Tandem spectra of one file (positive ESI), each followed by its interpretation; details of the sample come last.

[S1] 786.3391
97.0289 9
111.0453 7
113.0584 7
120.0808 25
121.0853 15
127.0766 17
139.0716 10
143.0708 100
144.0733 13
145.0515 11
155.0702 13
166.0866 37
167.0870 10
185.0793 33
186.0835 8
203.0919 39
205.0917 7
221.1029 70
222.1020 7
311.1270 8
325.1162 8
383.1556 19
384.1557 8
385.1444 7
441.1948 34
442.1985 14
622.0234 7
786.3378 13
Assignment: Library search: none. No confident formula. Small ions: 143.0708 C7H11O3+, 121.0853 C5H13O3+, 120.0808 C8H10N+, 97.0289 C5H5O2+. It comes off at 0.6 min.

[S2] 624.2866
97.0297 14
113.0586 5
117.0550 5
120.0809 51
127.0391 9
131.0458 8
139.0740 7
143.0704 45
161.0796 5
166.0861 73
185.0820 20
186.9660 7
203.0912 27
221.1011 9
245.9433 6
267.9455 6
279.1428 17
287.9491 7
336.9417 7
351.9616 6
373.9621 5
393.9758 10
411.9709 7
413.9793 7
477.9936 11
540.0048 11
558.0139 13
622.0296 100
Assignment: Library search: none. No confident formula. Small ions: 120.0809 C8H10N+, 117.0550 C5H9O3+. It comes off at 0.6 min.

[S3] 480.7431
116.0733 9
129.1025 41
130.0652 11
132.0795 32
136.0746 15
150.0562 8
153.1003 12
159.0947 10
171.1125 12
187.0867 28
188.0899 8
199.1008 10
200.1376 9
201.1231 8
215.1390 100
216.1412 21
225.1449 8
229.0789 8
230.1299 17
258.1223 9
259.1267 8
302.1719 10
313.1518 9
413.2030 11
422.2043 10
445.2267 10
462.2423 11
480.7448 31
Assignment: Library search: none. No confident formula. Small ions: 130.0652 C9H8N+. It comes off at 3.3 min.

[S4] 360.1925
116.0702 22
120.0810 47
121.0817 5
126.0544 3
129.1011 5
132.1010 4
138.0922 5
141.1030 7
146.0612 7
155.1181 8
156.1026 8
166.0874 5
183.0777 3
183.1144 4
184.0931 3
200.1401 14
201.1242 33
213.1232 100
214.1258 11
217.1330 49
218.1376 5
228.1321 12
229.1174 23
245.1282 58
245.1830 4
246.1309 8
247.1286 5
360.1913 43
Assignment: Likely Phe-Pro-Pro, NC(Cc1ccccc1)C(=O)N1CCCC1C(=O)N1CCCC1C(=O)O or a close isomer (C19H25N3O4, [M+H]+). It comes off at 3.5 min.
Structure candidates for C19H25N3O4 [M+H]+, most likely first: 73% Phe-Pro-Pro, NC(Cc1ccccc1)C(=O)N1CCCC1C(=O)N1CCCC1C(=O)O; 27% not listed
Assigned peaks: 360.1913: precursor; 245.1282: C14H17N2O2+ (loss of C5H9NO2); 229.1174: C10H17N2O4+ (loss of C9H9N); 217.1330: C13H17N2O+ (loss of C6H9NO3); 213.1232: C10H17N2O3+ (loss of C9H9NO); 201.1242: C9H17N2O3+ (loss of C10H9NO); 200.1401: C9H18N3O2+ (loss of C10H8O2); 156.1026: C8H14NO2+; 155.1181: C8H15N2O+; 141.1030: C7H13N2O+; 138.0922: C8H12NO+; 129.1011: C6H13N2O+; 120.0810: C8H10N+; 116.0702: C5H10NO2+

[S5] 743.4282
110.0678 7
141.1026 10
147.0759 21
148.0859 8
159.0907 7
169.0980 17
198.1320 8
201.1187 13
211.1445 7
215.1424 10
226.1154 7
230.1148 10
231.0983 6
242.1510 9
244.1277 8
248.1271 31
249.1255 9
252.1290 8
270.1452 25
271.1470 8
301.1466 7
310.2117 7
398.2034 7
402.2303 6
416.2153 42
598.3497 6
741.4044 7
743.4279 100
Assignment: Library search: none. No confident formula. Small ions: 147.0759 C5H11N2O3+, 141.1026 C7H13N2O+. It comes off at 3.5 min.

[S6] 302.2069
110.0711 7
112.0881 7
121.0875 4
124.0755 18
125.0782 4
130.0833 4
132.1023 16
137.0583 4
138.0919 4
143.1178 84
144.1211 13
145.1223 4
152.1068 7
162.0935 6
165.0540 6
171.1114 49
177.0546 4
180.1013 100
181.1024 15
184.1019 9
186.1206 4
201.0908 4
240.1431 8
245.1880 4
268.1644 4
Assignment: Ion formula C14H28N3O4+; adduct and structure open. A better scan would help confirm this. It comes off at 3.5 min.

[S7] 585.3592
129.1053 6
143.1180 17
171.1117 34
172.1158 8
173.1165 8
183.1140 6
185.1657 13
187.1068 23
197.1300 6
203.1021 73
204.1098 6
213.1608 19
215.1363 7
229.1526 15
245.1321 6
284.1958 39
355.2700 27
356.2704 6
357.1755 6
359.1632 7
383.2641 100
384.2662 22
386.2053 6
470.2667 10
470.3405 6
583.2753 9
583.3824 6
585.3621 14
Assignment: Ion formula probably C27H49N6O8+. It comes off at 3.7 min.
Assigned peaks: 585.3621: precursor; 470.2667: C26H36N3O5+ (loss of CH13N3O3); 386.2053: C16H28N5O6+ (loss of C11H21NO2); 357.1755: C15H25N4O6+; 355.2700: C18H35N4O3+; 284.1958: C14H26N3O3+; 245.1321: C19H17+; 213.1608: C11H21N2O2+; 204.1098: C6H14N5O3+; 203.1021: C8H15N2O4+; 187.1068: C8H15N2O3+; 185.1657: C10H21N2O+; 183.1140: C9H15N2O2+; 143.1180: C7H15N2O+

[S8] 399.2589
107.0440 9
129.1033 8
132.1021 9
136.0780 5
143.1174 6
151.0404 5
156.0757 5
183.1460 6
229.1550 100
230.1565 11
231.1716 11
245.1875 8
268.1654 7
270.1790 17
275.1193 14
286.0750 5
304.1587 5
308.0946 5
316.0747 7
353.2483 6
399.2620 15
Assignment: Likely formula C19H34N4O5 ([M+H]+, ion C19H35N4O5+). It comes off at 3.7 min.
Structure candidates for C19H34N4O5 [M+H]+, most likely first: 18% CCC(C)C(NC(=O)C1CCCN1C(=O)C(NC(=O)C(C)N)C(C)C)C(=O)O; 4% CCC(C)C(NC(=O)C1CCCN1C(=O)C(NC(=O)CN)C(C)CC)C(=O)O (in silico); 78% not listed
Assigned peaks: 399.2620: precursor; 268.1654: C13H22N3O3+ (loss of C6H13NO2); 245.1875: C12H25N2O3+ (loss of C7H10N2O2); 231.1716: C11H23N2O3+ (loss of C8H12N2O2); 229.1550: C11H21N2O3+ (loss of C8H14N2O2); 156.0757: C6H10N3O2+; 143.1174: C7H15N2O+; 132.1021: C6H14NO2+; 129.1033: C6H13N2O+; 107.0440: C2H7N2O3+

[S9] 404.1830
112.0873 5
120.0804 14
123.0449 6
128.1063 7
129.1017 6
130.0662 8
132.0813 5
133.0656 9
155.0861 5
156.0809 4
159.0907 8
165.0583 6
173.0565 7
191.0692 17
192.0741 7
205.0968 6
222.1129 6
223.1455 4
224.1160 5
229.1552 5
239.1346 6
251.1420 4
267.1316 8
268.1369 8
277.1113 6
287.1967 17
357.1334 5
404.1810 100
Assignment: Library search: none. No confident formula. Small ions: 156.0809 C11H10N+, 155.0861 C12H11+, 132.0813 C9H10N+, 130.0662 C9H8N+, 123.0449 C7H7O2+, 120.0804 C8H10N+. It comes off at 3.8 min.

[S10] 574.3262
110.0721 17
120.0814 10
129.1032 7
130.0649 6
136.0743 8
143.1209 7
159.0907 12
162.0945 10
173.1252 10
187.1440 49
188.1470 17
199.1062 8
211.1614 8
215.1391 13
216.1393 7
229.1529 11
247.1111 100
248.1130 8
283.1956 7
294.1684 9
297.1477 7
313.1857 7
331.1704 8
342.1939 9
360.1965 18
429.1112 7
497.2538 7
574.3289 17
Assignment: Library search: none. No confident formula. Small ions: 130.0649 C9H8N+, 129.1032 C6H13N2O+, 120.0814 C8H10N+. It comes off at 4.0 min.

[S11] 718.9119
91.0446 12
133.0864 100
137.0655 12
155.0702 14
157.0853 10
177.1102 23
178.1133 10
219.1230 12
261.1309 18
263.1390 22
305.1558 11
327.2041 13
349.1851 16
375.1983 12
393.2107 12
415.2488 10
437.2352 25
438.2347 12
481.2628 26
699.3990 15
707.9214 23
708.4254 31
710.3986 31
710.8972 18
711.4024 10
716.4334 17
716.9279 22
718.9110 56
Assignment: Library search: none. No confident formula. Small ions: 133.0864 C6H13O3+. It comes off at 4.1 min.

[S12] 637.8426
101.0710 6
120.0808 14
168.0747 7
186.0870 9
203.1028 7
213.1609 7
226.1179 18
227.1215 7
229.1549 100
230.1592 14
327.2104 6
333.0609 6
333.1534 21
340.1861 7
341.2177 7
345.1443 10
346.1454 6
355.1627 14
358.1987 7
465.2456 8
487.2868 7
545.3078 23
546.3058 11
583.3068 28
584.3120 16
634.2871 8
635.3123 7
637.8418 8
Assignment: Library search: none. No confident formula. Small ions: 120.0808 C8H10N+, 101.0710 C4H9N2O+. It comes off at 4.3 min.

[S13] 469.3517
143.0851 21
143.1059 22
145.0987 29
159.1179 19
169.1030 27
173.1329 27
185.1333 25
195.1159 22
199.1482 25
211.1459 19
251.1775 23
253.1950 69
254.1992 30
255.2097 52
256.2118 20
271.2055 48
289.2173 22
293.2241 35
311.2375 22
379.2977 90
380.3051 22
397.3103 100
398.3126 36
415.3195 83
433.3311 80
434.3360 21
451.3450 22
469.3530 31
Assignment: Likely formula C27H48O6 ([M+H]+, ion C27H49O6+). It comes off at 4.7 min.
Assigned peaks: 469.3530: precursor; 433.3311: C27H45O4+ (loss of 2 H2O); 415.3195: C27H43O3+ (loss of 3 H2O); 397.3103: C27H41O2+ (loss of H8O4); 380.3051: C27H40O+•; 379.2977: C27H39O+ (loss of H10O5); 255.2097: C19H27+; 253.1950: C19H25+; 199.1482: C15H19+; 195.1159: C15H15+; 185.1333: C14H17+; 173.1329: C13H17+; 159.1179: C12H15+; 143.1059: C8H15O2+; 143.0851: C11H11+

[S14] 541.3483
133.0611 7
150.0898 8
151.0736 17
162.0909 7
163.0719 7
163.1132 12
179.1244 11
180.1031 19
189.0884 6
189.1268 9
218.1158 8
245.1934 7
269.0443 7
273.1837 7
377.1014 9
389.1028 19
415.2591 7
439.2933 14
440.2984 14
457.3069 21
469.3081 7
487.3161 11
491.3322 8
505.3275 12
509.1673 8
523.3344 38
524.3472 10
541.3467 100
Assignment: Ion formula probably C28H49N2O8+. A better scan would help confirm this. It comes off at 4.8 min.
Assigned peaks: 541.3467: precursor; 524.3472: C28H48N2O7+•; 523.3344: C28H47N2O7+ (loss of H2O); 505.3275: C28H45N2O6+ (loss of 2 H2O); 491.3322: C24H47N2O8+ (loss of C4H2); 487.3161: C28H43N2O5+ (loss of 3 H2O); 469.3081: C28H41N2O4+ (loss of H8O4); 457.3069: C27H41N2O4+ (loss of CH8O4); 440.2984: C24H42NO6+ (loss of C4H7NO2); 415.2591: C21H37NO7+•; 273.1837: C18H25O2+; 269.0443: C15H9O5+; 189.1268: C13H17O+; 180.1031: C10H14NO2+; 163.0719: C5H11N2O4+; 162.0909: C10H12NO+; 133.0611: C4H9N2O3+

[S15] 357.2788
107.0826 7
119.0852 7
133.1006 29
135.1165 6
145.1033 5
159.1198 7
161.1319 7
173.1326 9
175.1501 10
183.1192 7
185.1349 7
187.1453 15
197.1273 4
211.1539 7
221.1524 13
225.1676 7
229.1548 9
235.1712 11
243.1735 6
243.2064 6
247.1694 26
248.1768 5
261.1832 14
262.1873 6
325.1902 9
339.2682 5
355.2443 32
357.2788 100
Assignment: Ion formula C24H37O2+; adduct and structure open. It comes off at 5.0 min.

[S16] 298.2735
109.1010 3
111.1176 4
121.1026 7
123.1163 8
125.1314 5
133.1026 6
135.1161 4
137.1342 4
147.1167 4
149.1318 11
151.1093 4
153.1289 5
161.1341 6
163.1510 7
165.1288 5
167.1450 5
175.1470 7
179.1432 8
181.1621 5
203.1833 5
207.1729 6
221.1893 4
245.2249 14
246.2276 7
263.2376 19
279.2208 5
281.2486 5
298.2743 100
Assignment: Ion formula C18H36NO2+; adduct and structure open. It comes off at 5.1 min.

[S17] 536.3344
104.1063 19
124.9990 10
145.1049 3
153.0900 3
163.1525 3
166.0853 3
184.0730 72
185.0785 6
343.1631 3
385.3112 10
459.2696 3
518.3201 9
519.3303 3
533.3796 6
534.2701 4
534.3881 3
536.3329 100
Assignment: A weak lead: LPC 18:2;O, C26H50NO8P, [M+H]+. It comes off at 5.1 min.
Assigned peaks: 536.3329: precursor; 184.0730: C5H15NO4P+; 166.0853: C9H12NO2+; 153.0900: C9H13O2+; 124.9990: C2H6O4P+; 104.1063: C5H14NO+

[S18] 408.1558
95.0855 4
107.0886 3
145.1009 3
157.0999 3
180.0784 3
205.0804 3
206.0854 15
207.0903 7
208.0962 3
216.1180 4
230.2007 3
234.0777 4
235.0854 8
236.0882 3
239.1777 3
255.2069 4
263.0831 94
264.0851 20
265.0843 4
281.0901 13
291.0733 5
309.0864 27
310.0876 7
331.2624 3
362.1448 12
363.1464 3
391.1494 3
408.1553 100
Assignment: Likely formula C22H21N3O5 ([M+H]+, ion C22H22N3O5+). It comes off at 5.2 min.
Structure candidates for C22H21N3O5 [M+H]+, most likely first: 23% CC(C)C(NC(=O)c1cc2c([nH]c3ccccc32)c(-c2ccc(CO)o2)n1)C(=O)O (in silico); 77% not listed
Assigned peaks: 408.1553: precursor; 309.0864: C17H13N2O4+ (loss of C5H9NO); 281.0901: C16H13N2O3+ (loss of C6H9NO2); 263.0831: C16H11N2O2+ (loss of C6H11NO3); 235.0854: C15H11N2O+ (loss of C7H11NO4); 95.0855: C7H11+

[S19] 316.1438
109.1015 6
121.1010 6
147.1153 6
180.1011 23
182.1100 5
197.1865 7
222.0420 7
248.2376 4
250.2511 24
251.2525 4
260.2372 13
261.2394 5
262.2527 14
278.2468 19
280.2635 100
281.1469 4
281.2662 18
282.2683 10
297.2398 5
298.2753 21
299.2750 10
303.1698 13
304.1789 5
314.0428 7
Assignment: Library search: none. No confident formula. Small ions: 121.1010 C9H13+, 109.1015 C8H13+. It comes off at 5.3 min.

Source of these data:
Species: Homo sapiens
MS platform: maXis
Study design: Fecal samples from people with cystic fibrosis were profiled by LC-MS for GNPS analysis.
Sample metadata: material: feces; clinical group: cystic fibrosis
Study: CF Fecal study
Repository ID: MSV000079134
